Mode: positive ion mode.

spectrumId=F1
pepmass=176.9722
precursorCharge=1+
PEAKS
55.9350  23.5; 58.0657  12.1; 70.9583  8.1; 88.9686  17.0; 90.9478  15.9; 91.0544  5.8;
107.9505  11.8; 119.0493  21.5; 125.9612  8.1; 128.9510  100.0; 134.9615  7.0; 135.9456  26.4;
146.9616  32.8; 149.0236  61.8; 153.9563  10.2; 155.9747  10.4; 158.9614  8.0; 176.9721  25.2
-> Reads as inorganic or metal-containing ion. RT 4.2 min.

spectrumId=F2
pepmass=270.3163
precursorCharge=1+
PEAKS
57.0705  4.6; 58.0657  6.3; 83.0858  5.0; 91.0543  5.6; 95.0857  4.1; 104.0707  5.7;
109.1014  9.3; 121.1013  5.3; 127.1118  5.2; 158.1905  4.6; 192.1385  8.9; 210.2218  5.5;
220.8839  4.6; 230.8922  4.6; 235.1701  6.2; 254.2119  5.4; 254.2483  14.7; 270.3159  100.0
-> Composition C18H40N+; not identified further. This scan alone may not settle the call. RT 4.2 min.

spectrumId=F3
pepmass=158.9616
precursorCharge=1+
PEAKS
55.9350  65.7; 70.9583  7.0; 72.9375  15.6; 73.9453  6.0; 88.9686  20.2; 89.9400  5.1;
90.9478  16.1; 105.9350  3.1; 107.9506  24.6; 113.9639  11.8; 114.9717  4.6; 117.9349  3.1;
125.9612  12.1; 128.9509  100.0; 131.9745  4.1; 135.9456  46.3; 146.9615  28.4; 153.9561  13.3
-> Reads as inorganic or metal-containing ion. RT 4.3 min.

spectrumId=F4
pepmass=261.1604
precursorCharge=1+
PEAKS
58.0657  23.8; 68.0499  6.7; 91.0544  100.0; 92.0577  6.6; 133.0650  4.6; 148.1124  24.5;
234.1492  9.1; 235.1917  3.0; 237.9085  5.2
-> Likely formula C15H20N2O2 ([M+H]+, ion C15H21N2O2+). RT 4.3 min.
Peak assignments: 234.1492: C14H20NO2+; 148.1124: C10H14N+; 133.0650: C9H9O+; 91.0544: C7H7+; 68.0499: C4H6N+; 58.0657: C3H8N+

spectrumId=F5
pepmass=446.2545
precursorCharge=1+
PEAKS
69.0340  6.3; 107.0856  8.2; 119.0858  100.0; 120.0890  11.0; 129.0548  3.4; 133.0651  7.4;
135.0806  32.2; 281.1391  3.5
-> Likely formula C25H32O6 ([M+NH4]+, ion C25H36NO6+). RT 4.3 min.
Candidates for C25H32O6 [M+NH4]+, with the chance of each: Cc1ccc(C2OC(C(O)CO)C3OC(c4ccc(C)c(C)c4)OC(C)C3O2)cc1C, p=0.13; Cc1ccc(C2OC3COC(c4ccc(C(C)C)cc4)OC3C(C(O)CO)O2)cc1C, p=0.09; Cc1ccc(C2OCC3OC(c4ccc(C(C)C)cc4)OC(C(O)CO)C3O2)cc1C, p=0.05; not listed, p=0.73
Peak assignments: 135.0806: C9H11O+; 133.0651: C9H9O+; 119.0858: C9H11+; 107.0856: C8H11+; 69.0340: C4H5O+

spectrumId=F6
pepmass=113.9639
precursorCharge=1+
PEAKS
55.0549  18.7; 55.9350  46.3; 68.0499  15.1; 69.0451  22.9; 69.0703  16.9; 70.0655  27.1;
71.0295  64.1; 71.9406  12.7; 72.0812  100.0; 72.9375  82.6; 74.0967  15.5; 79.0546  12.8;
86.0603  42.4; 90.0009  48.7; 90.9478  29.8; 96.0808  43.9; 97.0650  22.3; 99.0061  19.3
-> Unassigned. RT 4.3 min.

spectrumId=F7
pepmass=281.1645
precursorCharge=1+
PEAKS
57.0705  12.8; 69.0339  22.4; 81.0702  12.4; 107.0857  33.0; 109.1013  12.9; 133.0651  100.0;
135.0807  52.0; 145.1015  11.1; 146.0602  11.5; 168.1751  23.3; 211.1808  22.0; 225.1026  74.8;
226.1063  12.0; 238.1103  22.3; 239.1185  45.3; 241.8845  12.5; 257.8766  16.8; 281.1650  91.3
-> Ion formula probably C18H21N2O+. This scan alone may not settle the call. RT 4.3 min.
Peak assignments: 281.1650: C18H21N2O+ precursor; 239.1185: C15H15N2O+; 238.1103: C15H14N2O+•; 225.1026: C14H13N2O+; 146.0602: C9H8NO+; 145.1015: C11H13+; 135.0807: C9H11O+; 133.0651: C9H9O+; 109.1013: C8H13+; 107.0857: C8H11+; 81.0702: C6H9+; 69.0339: C4H5O+; 57.0705: C4H9+

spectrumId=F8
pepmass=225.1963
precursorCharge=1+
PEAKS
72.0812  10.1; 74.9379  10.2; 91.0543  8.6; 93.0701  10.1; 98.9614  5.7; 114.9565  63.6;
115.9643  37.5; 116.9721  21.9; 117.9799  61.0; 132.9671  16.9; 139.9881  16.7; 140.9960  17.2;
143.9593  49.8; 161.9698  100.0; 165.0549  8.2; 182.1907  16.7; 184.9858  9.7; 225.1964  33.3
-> Composition C13H25N2O+; not identified further. This scan alone may not settle the call. Much of the strong signal is not assigned to this ion. RT 4.3 min.

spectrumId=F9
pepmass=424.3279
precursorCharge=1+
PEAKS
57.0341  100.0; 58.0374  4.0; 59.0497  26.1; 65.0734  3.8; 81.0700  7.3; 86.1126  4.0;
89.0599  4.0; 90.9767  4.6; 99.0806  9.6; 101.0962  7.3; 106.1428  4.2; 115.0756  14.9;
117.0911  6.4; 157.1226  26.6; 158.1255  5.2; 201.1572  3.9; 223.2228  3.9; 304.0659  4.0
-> Tentatively C=CCOCC(C)OCC(C)OCC(C)OCC(C)OCC(C)OCC(C)O (C21H42O7, [M+NH4]+). Class: Organooxygen compounds. RT 4.3 min.
Candidates for C21H42O7 [M+NH4]+, with the chance of each: C=CCOCC(C)OCC(C)OCC(C)OCC(C)OCC(C)OCC(C)O, p=0.59; C=CCOC(C)COC(C)COC(C)COC(C)COC(C)COC(C)CO (in silico), p=0.03; not listed, p=0.38
Peak assignments: 157.1226: C9H17O2+; 117.0911: C6H13O2+; 115.0756: C6H11O2+; 101.0962: C6H13O+; 99.0806: C6H11O+; 89.0599: C4H9O2+; 81.0700: C6H9+; 59.0497: C3H7O+; 57.0341: C3H5O+

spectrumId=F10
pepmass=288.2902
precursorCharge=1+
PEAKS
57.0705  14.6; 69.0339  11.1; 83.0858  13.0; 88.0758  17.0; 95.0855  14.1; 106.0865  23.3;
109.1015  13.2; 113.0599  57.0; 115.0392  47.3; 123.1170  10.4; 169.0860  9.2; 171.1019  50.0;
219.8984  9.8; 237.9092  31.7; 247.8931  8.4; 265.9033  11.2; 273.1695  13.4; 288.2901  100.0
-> Composition C17H38NO2+; not identified further. RT 4.3 min.

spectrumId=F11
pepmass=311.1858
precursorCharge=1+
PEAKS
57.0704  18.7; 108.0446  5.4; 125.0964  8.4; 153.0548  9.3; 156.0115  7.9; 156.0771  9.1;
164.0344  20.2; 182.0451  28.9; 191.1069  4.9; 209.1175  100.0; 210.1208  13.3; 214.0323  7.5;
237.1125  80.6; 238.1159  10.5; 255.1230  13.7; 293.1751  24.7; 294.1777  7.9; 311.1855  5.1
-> Ion formula probably C17H27O5+. RT 4.3 min.
Peak assignments: 311.1855: C17H27O5+ precursor; 293.1751: C17H25O4+; 255.1230: C13H19O5+; 237.1125: C13H17O4+; 209.1175: C12H17O3+; 191.1069: C12H15O2+; 153.0548: C8H9O3+; 125.0964: C8H13O+; 57.0704: C4H9+

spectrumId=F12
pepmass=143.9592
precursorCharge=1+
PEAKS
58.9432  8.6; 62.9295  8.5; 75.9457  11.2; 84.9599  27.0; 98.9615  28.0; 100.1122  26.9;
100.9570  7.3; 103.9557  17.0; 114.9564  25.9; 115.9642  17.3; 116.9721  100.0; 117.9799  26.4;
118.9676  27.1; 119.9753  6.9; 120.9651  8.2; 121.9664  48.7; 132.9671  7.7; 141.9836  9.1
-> Reads as inorganic or metal-containing ion. RT 4.4 min.

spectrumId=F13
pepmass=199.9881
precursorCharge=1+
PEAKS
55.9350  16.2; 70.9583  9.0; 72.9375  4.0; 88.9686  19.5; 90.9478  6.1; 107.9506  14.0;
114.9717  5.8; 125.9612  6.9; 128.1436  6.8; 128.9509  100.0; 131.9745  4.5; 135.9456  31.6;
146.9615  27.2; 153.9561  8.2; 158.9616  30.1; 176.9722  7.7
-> Reads as inorganic or metal-containing ion. RT 4.4 min.

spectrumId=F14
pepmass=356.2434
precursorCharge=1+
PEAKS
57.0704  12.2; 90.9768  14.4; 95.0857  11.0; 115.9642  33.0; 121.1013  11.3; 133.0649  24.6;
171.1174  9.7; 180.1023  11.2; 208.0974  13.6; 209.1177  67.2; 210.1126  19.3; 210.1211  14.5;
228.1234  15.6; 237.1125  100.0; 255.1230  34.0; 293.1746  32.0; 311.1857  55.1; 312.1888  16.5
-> Composition C19H34NO5+; not identified further. This ion alone may not settle the call. RT 4.4 min.
Peak assignments: 311.1857: C17H27O5+; 293.1746: C17H25O4+; 255.1230: C13H19O5+; 228.1234: C11H18NO4+; 210.1126: C11H16NO3+; 209.1177: C12H17O3+; 180.1023: C10H14NO2+; 171.1174: C13H15+; 133.0649: C9H9O+; 121.1013: C9H13+; 95.0857: C7H11+; 57.0704: C4H9+

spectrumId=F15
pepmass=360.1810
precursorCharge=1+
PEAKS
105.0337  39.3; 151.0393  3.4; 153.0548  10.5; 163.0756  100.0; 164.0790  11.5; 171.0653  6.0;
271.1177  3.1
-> Tentatively Di(propylene glycol) dibenzoate, CC(COCC(C)OC(=O)c1ccccc1)OC(=O)c1ccccc1 (C20H22O5, [M+NH4]+). Class: Benzene and substituted derivatives. RT 4.4 min.
Candidates for C20H22O5 [M+NH4]+, with the chance of each: Di(propylene glycol) dibenzoate, CC(COCC(C)OC(=O)c1ccccc1)OC(=O)c1ccccc1, p=0.61; 2-(2-benzoyloxypropoxy)propyl benzoate, CC(COC(=O)c1ccccc1)OCC(C)OC(=O)c1ccccc1, p=0.14; 2-(1-benzoyloxypropan-2-yloxy)propyl benzoate, CC(COC(=O)c1ccccc1)OC(C)COC(=O)c1ccccc1, p=0.06; 3-(3-benzoyloxypropoxy)propyl benzoate, O=C(OCCCOCCCOC(=O)c1ccccc1)c1ccccc1, p=0.04; not listed, p=0.15
Peak assignments: 171.0653: C8H11O4+; 163.0756: C10H11O2+; 153.0548: C8H9O3+; 105.0337: C7H5O+

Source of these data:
Species: Mus musculus
MS platform: Q Exactive
Study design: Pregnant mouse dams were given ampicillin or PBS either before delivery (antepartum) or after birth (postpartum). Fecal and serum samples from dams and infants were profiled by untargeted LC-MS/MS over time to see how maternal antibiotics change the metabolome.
Sample: method: C18 positive mode DDA Q Exactive
Project: Maternal Infant Mouse Antibiotics
